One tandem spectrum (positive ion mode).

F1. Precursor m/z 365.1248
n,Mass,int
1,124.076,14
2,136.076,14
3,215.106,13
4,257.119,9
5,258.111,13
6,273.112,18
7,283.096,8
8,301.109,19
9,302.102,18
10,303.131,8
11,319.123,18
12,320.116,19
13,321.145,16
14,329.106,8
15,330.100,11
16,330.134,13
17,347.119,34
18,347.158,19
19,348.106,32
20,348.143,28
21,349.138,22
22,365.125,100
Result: Fragments with one fitting formula: 124.076 C7H10NO+. Observed at 163 s.

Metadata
Source given for the study: environmental samples
Instrument: Q Exactive
Preparation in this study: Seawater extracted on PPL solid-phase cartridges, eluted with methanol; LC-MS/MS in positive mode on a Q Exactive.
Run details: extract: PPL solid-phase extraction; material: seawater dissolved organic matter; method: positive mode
Study: Marine DOM Hawaii K-Bay Survey
